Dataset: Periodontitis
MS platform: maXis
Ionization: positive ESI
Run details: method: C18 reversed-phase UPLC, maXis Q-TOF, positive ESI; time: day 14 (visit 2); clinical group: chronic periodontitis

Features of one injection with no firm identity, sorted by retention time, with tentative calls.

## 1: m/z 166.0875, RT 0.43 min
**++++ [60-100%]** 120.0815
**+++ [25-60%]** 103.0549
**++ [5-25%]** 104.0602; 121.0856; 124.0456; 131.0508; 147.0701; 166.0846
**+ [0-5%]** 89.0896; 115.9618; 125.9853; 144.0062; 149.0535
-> Losses from the precursor: CH2O2 to 120.0815. Candidate ion formulas, none certain: C9H12NO2+ (48% of fragment height). If right, neutral C9H11NO2, [M+H]+. Under C9H12NO2+: peaks explained: 131.0508 C9H7O+, 120.0815 C8H10N+, 103.0549 C8H7+.

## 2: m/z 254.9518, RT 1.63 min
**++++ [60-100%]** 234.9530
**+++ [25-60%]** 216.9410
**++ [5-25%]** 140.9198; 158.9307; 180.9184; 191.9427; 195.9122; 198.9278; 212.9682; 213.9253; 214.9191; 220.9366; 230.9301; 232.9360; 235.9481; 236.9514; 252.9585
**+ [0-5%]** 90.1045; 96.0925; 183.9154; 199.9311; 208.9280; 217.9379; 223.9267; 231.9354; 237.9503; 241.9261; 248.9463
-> Likely inorganic or metal-containing ion. (p = 0.80)

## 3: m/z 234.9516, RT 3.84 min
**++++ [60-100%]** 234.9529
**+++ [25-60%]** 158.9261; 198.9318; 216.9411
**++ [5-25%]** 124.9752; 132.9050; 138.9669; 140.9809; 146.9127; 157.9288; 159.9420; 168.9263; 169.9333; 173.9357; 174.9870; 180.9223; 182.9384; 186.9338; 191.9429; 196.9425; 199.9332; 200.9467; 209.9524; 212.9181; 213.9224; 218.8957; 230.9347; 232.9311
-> Losses from the precursor: H2O to 216.9411, 2 H2O to 198.9318.

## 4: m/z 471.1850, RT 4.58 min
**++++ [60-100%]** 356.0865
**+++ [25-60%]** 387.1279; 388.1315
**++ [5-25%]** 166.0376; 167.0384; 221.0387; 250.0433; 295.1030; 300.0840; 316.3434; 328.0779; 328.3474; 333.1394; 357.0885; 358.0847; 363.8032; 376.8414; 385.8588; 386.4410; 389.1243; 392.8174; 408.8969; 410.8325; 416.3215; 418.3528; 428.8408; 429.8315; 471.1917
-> Likely CNC(=O)c1ccccc1Sc1ccc2c(C=Cc3ccccn3)nn(C3CCCCO3)c2c1 (C27H26N4O2S, [M+H]+). (p = 0.71).
Structure candidates for C27H26N4O2S [M+H]+, most likely first: CNC(=O)c1ccccc1Sc1ccc2c(C=Cc3ccccn3)nn(C3CCCCO3)c2c1 71%; something else 29%
Peak assignments: 387.1279 C22H19N4OS+ (loss of C5H8O); 356.0865 C21H14N3OS+ (loss of C6H13NO); 328.0779 C21H14NOS+ (loss of C6H13N3O); 295.1030 C16H15N4S+ (loss of C11H12O2); 167.0384 C6H7N4S+

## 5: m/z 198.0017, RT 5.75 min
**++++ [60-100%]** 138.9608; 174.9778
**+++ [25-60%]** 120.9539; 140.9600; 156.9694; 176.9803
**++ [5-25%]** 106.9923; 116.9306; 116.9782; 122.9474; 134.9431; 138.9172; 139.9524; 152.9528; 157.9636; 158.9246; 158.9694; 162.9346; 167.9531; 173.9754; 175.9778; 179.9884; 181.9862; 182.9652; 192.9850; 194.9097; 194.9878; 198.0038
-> Likely inorganic or metal-containing ion. A better scan would help confirm this. (p = 0.65)

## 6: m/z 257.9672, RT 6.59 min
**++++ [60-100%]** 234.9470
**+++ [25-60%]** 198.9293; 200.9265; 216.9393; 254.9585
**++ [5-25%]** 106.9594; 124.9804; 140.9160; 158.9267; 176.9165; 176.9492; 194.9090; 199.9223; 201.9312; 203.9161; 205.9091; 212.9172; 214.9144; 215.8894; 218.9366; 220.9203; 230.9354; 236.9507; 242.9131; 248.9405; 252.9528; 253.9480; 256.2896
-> Likely inorganic or metal-containing ion. (p = 0.80)

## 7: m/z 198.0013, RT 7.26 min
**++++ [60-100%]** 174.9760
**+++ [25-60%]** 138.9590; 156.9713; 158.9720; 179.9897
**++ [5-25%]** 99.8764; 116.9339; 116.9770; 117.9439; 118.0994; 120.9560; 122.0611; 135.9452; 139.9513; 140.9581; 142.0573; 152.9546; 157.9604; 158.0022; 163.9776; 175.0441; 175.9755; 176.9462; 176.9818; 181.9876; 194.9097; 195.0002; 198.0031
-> Losses from the precursor: H2O to 179.9897.

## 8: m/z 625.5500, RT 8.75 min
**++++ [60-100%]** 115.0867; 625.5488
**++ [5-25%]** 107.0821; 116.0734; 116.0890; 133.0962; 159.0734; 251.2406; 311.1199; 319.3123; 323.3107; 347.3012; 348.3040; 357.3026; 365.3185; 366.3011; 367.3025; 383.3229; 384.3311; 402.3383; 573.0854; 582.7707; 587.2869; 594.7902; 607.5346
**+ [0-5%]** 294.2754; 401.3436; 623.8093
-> Likely NAOrn 15:0/17:0, CCCCCCCCCCCCCCC(=O)OC(CCCCCCCC)CCCCCCCC(=O)NC(CCCN)C(=O)O or a close isomer (C37H72N2O5, [M+H]+). Class: Carboxylic acids and derivatives. (p = 0.75).
Structure candidates for C37H72N2O5 [M+H]+, most likely first: NAOrn 15:0/17:0, CCCCCCCCCCCCCCC(=O)OC(CCCCCCCC)CCCCCCCC(=O)NC(CCCN)C(=O)O 9%; Ornithine-containing lipid, CC(C)CCCCCCCCCCCC(=O)OC(CCCCCCCCCCCC(C)C)CC(=O)NC(CCCN)C(=O)O 9%; 5-amino-2-(9-decanoyloxydocosanoylamino)pentanoic acid, CCCCCCCCCCCCCC(CCCCCCCC(=O)NC(CCCN)C(=O)O)OC(=O)CCCCCCCCC 6%; CCCCCCCCCCCCCCCC(=O)OC(CCCCCCCC)CCCCCCC(=O)NC(CCCN)C(=O)O 5%; 5-amino-2-(9-undecanoyloxyhenicosanoylamino)pentanoic acid, CCCCCCCCCCCCC(CCCCCCCC(=O)NC(CCCN)C(=O)O)OC(=O)CCCCCCCCCC 5%; something else 66%
Peak assignments: 625.5488 C37H73N2O5+ precursor; 366.3011 C22H40NO3+; 365.3185 C22H41N2O2+; 357.3026 C21H41O4+; 319.3123 C21H39N2+; 133.0962 C5H13N2O2+; 115.0867 C5H11N2O+; 107.0821 C3H11N2O2+
